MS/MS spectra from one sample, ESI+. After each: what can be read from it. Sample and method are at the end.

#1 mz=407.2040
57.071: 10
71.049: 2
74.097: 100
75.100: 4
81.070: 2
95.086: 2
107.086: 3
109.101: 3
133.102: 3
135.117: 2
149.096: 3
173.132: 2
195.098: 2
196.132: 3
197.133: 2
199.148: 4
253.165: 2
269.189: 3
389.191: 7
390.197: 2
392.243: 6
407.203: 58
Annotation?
Ion C20H32NaO7+, likely [M+Na]+ of C20H32O7; structure open. Much of the strong signal is not assigned to this ion. Retention 292 s.

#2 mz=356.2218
74.097: 100 [C4H12N+]
109.102: 24 [C8H13+]
131.086: 49
145.101: 29
147.081: 27 [C10H11O+]
147.117: 15
171.117: 55 [C13H15+]
183.117: 16 [C14H15+]
187.112: 88 [C13H15O+]
188.116: 15
195.117: 25 [C15H15+]
197.134: 16 [C15H17+]
211.149: 18 [C16H19+]
251.179: 55 [C19H23+]
252.182: 15
253.195: 72 [C19H25+]
269.190: 19 [C19H25O+ (C3H5NO2 lost)]
296.200: 39
297.185: 19 [C20H25O2+ (C2H5NO lost)]
299.200: 93
315.195: 42
356.222: 31 [C22H30NO3+ precursor]
Which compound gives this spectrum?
Tentative composition C22H30NO3+. Retention 292 s.

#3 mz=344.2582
74.097: 54 [C4H12N+]
81.070: 9 [C6H9+]
93.070: 7 [C7H9+]
95.086: 11 [C7H11+]
107.086: 18 [C8H11+]
109.101: 13 [C8H13+]
119.086: 18 [C9H11+]
121.101: 10
133.101: 10
143.085: 7 [C11H11+]
145.101: 11
147.116: 7
157.101: 14 [C12H13+]
159.080: 7 [C11H11O+]
159.117: 11
239.180: 12 [C18H23+]
283.169: 15
285.185: 12 [C19H25O2+ (C3H9N lost)]
298.252: 24 [C21H32N+ (CH2O2 lost)]
301.179: 10
326.248: 7 [C22H32NO+ (H2O lost)]
344.259: 100 [C22H34NO2+ precursor]
Best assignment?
Ion C22H34NO2+, likely [M+H]+ of C22H33NO2; structure open. Retention 294 s.
Chance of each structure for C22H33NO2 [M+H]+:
  Veatchine, C=C1C2CCC3C(CCC4C5(C)CCCC43C3OCCN3C5)(C2)C1O 14%
  C=C1C2CCC3(CCC4C5(C)CCCC4(CN4CCOC45)C3C2)C1O 5%
  Garryine, C=C1C2CCC3C(CCC4C5(C)CCCC43CN3CCOC35)(C2)C1O 5%
  something else 76%

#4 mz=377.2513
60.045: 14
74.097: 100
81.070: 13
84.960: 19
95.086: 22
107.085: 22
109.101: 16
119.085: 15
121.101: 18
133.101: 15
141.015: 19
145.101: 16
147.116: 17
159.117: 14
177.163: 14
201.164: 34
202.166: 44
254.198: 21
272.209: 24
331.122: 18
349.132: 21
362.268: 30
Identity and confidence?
Tentative composition C22H34NO4+. The selected precursor is its M+1 isotope peak. Retention 295 s.

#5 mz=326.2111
57.071: 9 [C4H9+]
60.045: 15 [C2H6NO+]
74.097: 100 [C4H12N+]
81.070: 9 [C6H9+]
95.086: 22 [C7H11+]
107.086: 10 [C8H11+]
121.101: 7
131.086: 9
145.064: 11 [C10H9O+]
147.080: 15 [C10H11O+]
171.080: 9 [C12H11O+]
187.112: 24 [C13H15O+]
195.116: 8
209.132: 8 [C16H17+]
213.127: 12 [C15H17O+]
225.127: 13 [C16H17O+]
227.143: 12 [C16H19O+ (C5H9NO lost)]
249.163: 8
267.174: 44 [C19H23O+ (C2H5NO lost)]
268.177: 11
269.189: 26
326.210: 20 [C21H28NO2+ precursor]
Best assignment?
Tentative composition C21H28NO2+. Retention 295 s.

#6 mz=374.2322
60.045: 7 [C2H6NO+]
74.097: 14 [C4H12N+]
107.086: 18 [C8H11+]
131.085: 12
145.065: 7 [C10H9O+]
147.080: 100 [C10H11O+]
148.084: 12
163.112: 9 [C11H15O+]
187.112: 23 [C13H15O+]
197.132: 7 [C15H17+]
199.148: 10 [C15H19+]
201.164: 23 [C15H21+]
251.179: 8 [C19H23+]
253.195: 13 [C19H25+]
269.190: 36 [C19H25O+]
270.193: 9
271.205: 10
299.200: 7 [C20H27O2+ (C2H5NO2 lost)]
315.195: 22 [C20H27O3+ (C2H5NO lost)]
332.222: 17 [C20H30NO3+ (C2H2O lost)]
333.208: 6
374.233: 82 [C22H32NO4+ precursor]
What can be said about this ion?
Ion C22H32NO4+, likely [M+H]+ of C22H31NO4; structure open. Retention 296 s.

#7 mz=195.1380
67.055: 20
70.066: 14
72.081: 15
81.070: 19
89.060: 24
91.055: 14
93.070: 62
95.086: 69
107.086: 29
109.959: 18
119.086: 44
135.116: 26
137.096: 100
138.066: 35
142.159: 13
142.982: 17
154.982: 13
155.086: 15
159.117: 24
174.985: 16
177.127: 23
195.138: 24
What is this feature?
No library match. No formula scored well. Losses from the precursor: H2O to 177.127. Low-mass fragments fit 137.096 C9H13O+, 119.086 C9H11+, 107.086 C8H11+, 95.086 C7H11+, 93.070 C7H9+, 91.055 C7H7+, 89.060 C4H9O2+, 81.070 C6H9+, 72.081 C4H10N+. Possible markers: 89.060 (polyethylene glycol unit). Retention 298 s.

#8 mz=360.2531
60.045: 38 [C2H6NO+]
74.097: 85 [C4H12N+]
81.070: 17 [C6H9+]
95.086: 15 [C7H11+]
107.086: 23 [C8H11+]
109.102: 29 [C8H13+]
121.102: 13
123.117: 16
133.101: 19
145.101: 12
147.117: 22
149.096: 17 [C10H13O+]
159.117: 23
173.132: 19
185.132: 13 [C14H17+]
193.122: 14 [C12H17O2+]
199.149: 21 [C15H19+]
218.222: 12
255.210: 46
283.205: 16 [C20H27O+ (C2H7NO2 lost)]
301.214: 20
360.253: 100 [C22H34NO3+ precursor]
What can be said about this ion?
Ion C22H34NO3+, likely [M+H]+ of C22H33NO3; structure open. Retention 298 s.

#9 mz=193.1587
58.066: 13
67.055: 8 [C5H7+]
81.070: 8 [C6H9+]
93.070: 13 [C7H9+]
95.086: 14 [C7H11+ (C6H10O lost)]
105.070: 8 [C8H9+ (C5H12O lost)]
107.086: 10 [C8H11+ (C5H10O lost)]
107.960: 7
109.102: 23 [C8H13+ (C5H8O lost)]
119.086: 19 [C9H11+ (C4H10O lost)]
121.101: 10
133.101: 17
135.044: 34
135.117: 22
137.096: 93 [C9H13O+ (C4H8 lost)]
138.066: 8
138.099: 11
141.970: 6
147.117: 8
151.112: 11 [C10H15O+ (C3H6 lost)]
175.148: 19 [C13H19+ (H2O lost)]
193.159: 100 [C13H21O+ precursor]
What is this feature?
Ion C13H21O+, likely [M+H]+ of C13H20O; structure open. Retention 299 s.

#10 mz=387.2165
74.097: 69
81.070: 12 [C6H9+]
95.086: 16 [C7H11+]
107.086: 15 [C8H11+]
109.065: 17 [C7H9O+]
121.101: 16
147.080: 10 [C10H11O+]
187.111: 12 [C13H15O+]
203.107: 23 [C13H15O2+]
225.127: 39 [C16H17O+]
229.122: 10 [C15H17O2+]
243.137: 20
257.190: 31 [C18H25O+]
267.174: 40 [C19H23O+]
268.175: 15
269.189: 13
285.185: 79 [C19H25O2+]
286.188: 14
313.180: 25 [C20H25O3+ (C3H6O2 lost)]
328.263: 100
329.211: 11 [C21H29O3+ (C2H2O2 lost)]
329.265: 25
What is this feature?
Composition C23H31O5+; not identified further. Retention 300 s.
Chance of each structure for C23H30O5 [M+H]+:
  COC(=O)C1(C)CCCC2(C)c3cc(OC(C)=O)c(C(C)C)cc3C(=O)CC12 10%
  something else 90%

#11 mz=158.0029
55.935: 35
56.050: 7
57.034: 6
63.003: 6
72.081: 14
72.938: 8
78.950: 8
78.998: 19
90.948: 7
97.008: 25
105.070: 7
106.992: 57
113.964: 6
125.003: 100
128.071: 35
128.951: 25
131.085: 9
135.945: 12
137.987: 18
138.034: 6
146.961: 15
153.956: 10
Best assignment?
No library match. No formula scored well. Retention 301 s.

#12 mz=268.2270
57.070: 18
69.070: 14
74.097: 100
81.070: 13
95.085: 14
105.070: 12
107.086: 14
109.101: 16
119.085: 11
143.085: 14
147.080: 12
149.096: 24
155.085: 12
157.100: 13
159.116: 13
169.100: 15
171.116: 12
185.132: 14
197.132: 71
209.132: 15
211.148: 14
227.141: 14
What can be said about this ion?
Tentative composition C16H30NO2+. Retention 302 s.

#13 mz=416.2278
57.071: 22 [C4H9+]
58.066: 20 [C3H8N+]
60.045: 8 [C2H6NO+]
71.086: 21 [C5H11+]
74.097: 100 [C4H12N+]
75.100: 9
85.102: 10 [C6H13+]
95.086: 9 [C7H11+]
100.076: 8 [C5H10NO+]
107.086: 25 [C8H11+]
131.085: 6
133.101: 8
145.101: 22
149.024: 18 [C8H5O3+]
167.107: 30 [C10H15O2+]
171.117: 9 [C13H15+]
213.163: 17
253.194: 12
272.201: 9 [C18H26NO+]
299.166: 8 [C19H23O3+]
299.200: 77
300.202: 17
What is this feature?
Tentative composition C20H34NO8+. Another ion of the same compound would help confirm this. Retention 303 s.

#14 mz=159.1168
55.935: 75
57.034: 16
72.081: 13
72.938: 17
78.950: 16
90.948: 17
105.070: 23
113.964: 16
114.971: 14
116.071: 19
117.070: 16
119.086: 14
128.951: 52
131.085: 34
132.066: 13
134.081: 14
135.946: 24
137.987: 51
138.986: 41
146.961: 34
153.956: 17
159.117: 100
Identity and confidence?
Composition C12H15+; not identified further. This scan alone may not settle the call. Much of the strong signal is not assigned to this ion. Retention 303 s.

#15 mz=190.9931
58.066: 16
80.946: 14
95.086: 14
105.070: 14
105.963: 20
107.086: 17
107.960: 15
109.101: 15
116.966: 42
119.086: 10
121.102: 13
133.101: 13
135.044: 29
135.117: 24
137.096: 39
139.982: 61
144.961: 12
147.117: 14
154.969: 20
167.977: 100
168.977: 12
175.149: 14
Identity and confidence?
Reads as inorganic or metal-containing ion. This scan alone may not settle the call. Retention 304 s.

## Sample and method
Source given for the study: environmental samples
MS platform: Q Exactive HF
Preparation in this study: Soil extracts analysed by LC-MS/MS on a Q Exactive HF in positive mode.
Method: positive mode LC-MS/MS, Q Exactive HF
Material: forest soil
Setting: forest
Data set: Tuebingen Forest Soil Meta-Metabolome
Keywords: Soil, Meta-Metabolome
